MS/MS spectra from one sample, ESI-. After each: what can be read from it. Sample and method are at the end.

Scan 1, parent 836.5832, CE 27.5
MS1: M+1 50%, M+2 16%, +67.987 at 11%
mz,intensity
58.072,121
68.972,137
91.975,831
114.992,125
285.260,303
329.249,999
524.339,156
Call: Ion C47H83NO9P-, likely [M+HCOO]- of C46H82NO7P; structure open. This scan alone may not settle the call. Observed at 763 s.
Annotated peaks: 524.339 C25H51NO8P-; 329.249 C22H33O2-; 285.260 C21H33-

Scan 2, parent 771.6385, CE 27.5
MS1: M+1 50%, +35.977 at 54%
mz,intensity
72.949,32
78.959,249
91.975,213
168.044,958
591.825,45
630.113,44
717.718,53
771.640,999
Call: Ion C44H88N2O6P-, likely [M-H]- of C44H89N2O6P; structure open. Class: Sphingolipids. Observed at 899 s.
Annotated peaks: 771.640 precursor; 168.044 C4H11NO4P-; 78.959 O3P-

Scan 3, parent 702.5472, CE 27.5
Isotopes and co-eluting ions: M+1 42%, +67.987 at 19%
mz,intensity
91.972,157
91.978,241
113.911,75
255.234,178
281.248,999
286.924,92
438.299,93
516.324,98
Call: Ion C39H77NO7P-, likely [M-H]- of C39H78NO7P; structure open. Observed at 758 s.
Annotated peaks: 438.299 C21H45NO6P-; 281.248 C18H33O2-; 255.234 C16H31O2-

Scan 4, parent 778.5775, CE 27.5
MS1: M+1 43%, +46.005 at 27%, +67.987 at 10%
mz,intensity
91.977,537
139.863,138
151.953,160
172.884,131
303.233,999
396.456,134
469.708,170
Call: Tentative composition C45H81NO7P-. Observed at 767 s.
Annotated peaks: 396.456 C27H58N-; 303.233 C20H31O2-

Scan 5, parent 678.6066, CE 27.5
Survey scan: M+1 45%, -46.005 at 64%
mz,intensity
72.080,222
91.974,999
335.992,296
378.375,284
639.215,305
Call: Tentative composition C42H80NO5-. This scan alone may not settle the call. Observed at 979 s.

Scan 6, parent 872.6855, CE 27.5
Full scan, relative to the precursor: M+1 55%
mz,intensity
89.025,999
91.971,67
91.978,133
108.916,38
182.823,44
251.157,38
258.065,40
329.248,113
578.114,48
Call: Tentative composition C49H94NO11-. This ion alone may not settle the call. Observed at 926 s.
Annotated peaks: 329.248 C22H33O2-; 89.025 C3H5O3-

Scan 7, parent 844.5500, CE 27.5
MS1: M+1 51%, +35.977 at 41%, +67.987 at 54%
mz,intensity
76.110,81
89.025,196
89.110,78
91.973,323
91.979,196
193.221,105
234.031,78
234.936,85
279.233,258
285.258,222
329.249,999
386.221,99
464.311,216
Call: Fragments with one fitting formula: 89.110 C4H13N2-, 89.025 C3H5O3-. No confident formula. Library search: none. Observed at 800 s.

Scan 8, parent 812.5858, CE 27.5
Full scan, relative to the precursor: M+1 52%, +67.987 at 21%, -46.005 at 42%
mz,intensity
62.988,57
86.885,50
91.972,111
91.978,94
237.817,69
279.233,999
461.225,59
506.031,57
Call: Tentative composition C45H83NO9P-. This scan alone may not settle the call. Observed at 851 s.
Annotated peaks: 279.233 C18H31O2-

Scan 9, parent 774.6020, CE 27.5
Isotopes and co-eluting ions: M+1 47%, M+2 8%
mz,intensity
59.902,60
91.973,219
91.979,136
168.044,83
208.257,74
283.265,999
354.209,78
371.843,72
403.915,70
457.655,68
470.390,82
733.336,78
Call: Tentative composition C43H85NO8P-. This ion alone may not settle the call. Observed at 908 s.
Annotated peaks: 283.265 C18H35O2-; 168.044 C4H11NO4P-

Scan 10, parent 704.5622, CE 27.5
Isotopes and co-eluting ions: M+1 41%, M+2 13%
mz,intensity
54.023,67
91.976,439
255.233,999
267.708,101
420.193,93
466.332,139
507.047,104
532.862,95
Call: Ion C39H79NO7P-, likely [M-H]- of C39H80NO7P; structure open. Class: Glycerophospholipids. Observed at 720 s.
Annotated peaks: 466.332 C23H49NO6P-; 255.233 C16H31O2-
Possible structures for C39H80NO7P [M-H]- (probability): 0.06 CCCCCCCCCCCCCCCCOCC(COP(=O)(O)OCCN(C)C)OC(=O)CCCCCCCCCCCCCCC (in silico); 0.94 none of these

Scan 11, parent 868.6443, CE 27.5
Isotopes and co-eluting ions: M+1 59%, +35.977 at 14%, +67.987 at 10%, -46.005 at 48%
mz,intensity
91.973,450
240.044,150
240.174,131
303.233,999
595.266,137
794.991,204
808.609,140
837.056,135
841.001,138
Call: Tentative composition C49H91NO9P-. Observed at 908 s.
Annotated peaks: 303.233 C20H31O2-; 240.174 C10H27NO3P-; 240.044 C10H11NO4P-

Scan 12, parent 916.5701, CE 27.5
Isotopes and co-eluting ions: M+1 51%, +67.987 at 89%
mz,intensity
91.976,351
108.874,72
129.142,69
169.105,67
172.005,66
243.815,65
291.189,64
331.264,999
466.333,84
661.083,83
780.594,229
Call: Likely the lipid PE O-42:7 (C47H82NO7P, [M+CF3COO]-). This ion alone may not settle the call. Observed at 867 s.

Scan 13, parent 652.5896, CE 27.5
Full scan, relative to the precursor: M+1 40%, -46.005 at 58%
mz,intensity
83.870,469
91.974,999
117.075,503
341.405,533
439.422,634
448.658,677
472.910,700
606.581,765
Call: Tentative composition C40H78NO5-. Some main peaks are unassigned, so the spectrum may be mixed. Observed at 963 s.

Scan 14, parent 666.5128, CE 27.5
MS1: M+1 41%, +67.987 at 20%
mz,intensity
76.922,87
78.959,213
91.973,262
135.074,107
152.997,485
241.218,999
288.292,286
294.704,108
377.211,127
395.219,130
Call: Tentative formulas, best first: C35H73NO8P- 0.26. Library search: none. Observed at 841 s.

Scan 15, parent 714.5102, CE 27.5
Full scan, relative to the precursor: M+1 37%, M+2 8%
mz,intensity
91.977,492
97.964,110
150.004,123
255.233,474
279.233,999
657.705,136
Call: Ion C39H73NO8P-, likely [M-H]- of C39H74NO8P; structure open. Class: Glycerophospholipids. Observed at 764 s.
Annotated peaks: 279.233 C18H31O2-; 255.233 C16H31O2-

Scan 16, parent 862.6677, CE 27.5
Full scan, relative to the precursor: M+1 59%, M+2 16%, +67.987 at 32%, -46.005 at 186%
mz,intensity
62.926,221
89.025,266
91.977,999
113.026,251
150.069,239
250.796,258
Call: Fragments with one fitting formula: 113.026 C5H5O3-, 89.025 C3H5O3-. No confident formula. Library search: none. Observed at 851 s.

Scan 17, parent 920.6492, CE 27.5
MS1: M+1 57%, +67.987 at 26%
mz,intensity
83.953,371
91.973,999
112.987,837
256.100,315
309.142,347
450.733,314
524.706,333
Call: Tentative composition C50H89F3NO10-. This ion alone may not settle the call. Some main peaks are unassigned, so the spectrum may be mixed. Observed at 813 s.

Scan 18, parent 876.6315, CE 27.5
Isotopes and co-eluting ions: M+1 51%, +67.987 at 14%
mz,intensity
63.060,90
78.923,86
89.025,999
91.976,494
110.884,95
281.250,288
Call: Tentative composition C47H91NO11P-. This ion alone may not settle the call. Observed at 773 s.
Annotated peaks: 281.250 C18H33O2-; 89.025 C3H5O3-

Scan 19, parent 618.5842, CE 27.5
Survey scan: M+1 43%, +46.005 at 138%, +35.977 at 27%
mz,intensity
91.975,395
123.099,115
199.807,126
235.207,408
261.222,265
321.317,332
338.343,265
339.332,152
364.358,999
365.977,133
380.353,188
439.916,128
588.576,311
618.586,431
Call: A weak lead: Cer 40:2;O2, C40H77NO3, [M-H]-. Observed at 929 s.
Annotated peaks: 618.586 precursor; 588.576 C39H74NO2- (CH2O lost); 380.353 C24H46NO2-; 364.358 C24H46NO-; 338.343 C22H44NO-; 321.317 C22H41O-; 261.222 C18H29O-; 235.207 C16H27O-

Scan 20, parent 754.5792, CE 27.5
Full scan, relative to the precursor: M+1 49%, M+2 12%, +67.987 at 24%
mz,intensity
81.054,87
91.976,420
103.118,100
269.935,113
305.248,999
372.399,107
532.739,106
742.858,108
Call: Ion C43H81NO7P-, likely [M-H]- of C43H82NO7P; structure open. This scan alone may not settle the call. Observed at 835 s.
Annotated peaks: 305.248 C20H33O2-

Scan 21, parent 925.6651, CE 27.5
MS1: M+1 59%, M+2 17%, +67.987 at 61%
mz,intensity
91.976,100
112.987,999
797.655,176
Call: Tentative composition C49H95N2NaO10P-. This ion alone may not settle the call. Observed at 884 s.

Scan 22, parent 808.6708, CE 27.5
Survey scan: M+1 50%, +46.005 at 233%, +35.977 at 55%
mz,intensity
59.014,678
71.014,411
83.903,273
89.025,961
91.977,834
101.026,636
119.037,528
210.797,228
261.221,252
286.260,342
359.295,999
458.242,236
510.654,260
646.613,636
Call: Tentative composition C48H90NO8-. This ion alone may not settle the call. Observed at 949 s.
Annotated peaks: 646.613 C42H80NO3-; 359.295 C24H39O2-; 261.221 C18H29O-; 101.026 C4H5O3-; 89.025 C3H5O3-; 71.014 C3H3O2-; 59.014 C2H3O2-

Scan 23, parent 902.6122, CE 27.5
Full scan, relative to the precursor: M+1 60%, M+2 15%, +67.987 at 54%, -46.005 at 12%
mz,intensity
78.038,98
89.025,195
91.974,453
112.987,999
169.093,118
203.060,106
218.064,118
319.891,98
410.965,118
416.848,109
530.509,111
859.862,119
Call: Tentative composition C46H90NNaO12P-. This ion alone may not settle the call. Observed at 899 s.
Annotated peaks: 218.064 C6H13NNaO6-; 89.025 C3H5O3-

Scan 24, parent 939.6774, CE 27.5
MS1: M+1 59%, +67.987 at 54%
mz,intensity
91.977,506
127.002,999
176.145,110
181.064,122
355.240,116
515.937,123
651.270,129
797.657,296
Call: Tentative composition C50H97N2NaO10P-. This ion alone may not settle the call. Observed at 889 s.
Annotated peaks: 176.145 C12H18N-; 127.002 C3H4NaO4-

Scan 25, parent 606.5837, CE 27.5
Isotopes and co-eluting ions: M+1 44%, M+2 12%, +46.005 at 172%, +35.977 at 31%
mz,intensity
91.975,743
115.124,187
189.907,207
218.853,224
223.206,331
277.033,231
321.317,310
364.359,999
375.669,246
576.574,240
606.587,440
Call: Likely the lipid Cer 39:1;O2 (C39H77NO3, [M-H]-). Observed at 963 s.
Annotated peaks: 606.587 precursor; 576.574 C38H74NO2- (CH2O lost); 364.359 C24H46NO-; 321.317 C22H41O-; 223.206 C15H27O-

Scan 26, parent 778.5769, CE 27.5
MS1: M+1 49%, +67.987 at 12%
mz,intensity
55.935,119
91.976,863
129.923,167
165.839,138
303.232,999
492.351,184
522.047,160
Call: Tentative composition C43H79F3NO7-. This ion alone may not settle the call. Observed at 902 s.
Annotated peaks: 492.351 C26H48F2NO5-

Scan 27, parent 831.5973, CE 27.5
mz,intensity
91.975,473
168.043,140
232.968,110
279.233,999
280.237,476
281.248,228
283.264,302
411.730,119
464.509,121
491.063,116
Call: A weak lead: PC 36:2, C44H84NO8P, [M+HCOO]-. What was isolated is the M+1 isotope of that ion. Observed at 776 s.

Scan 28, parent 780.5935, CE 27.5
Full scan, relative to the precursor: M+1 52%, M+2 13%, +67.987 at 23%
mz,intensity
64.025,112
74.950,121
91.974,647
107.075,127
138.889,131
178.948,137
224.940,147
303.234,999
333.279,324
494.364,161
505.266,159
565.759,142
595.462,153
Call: Composition C45H83NO7P-; not identified further. This scan alone may not settle the call. Observed at 924 s.

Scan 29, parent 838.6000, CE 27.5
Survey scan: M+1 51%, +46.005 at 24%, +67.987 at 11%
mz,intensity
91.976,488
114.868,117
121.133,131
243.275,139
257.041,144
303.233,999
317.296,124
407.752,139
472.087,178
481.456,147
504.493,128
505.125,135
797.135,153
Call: Tentative composition C47H85NO9P-. This scan alone may not settle the call. Observed at 730 s.
Annotated peaks: 303.233 C20H31O2-

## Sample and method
Source: Mus musculus
Acquired on: Thermo Q Exactive Orbitrap
Study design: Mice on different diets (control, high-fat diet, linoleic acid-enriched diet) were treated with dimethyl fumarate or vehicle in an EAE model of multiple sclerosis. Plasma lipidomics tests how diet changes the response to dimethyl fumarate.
This injection: material: blood plasma; treatment: vehicle; medium: high-fat diet; chromatography: Reversed phase; Thermo Acclaim C30 (150 x 2.1mm,3um); sample source: Plasma
Dataset: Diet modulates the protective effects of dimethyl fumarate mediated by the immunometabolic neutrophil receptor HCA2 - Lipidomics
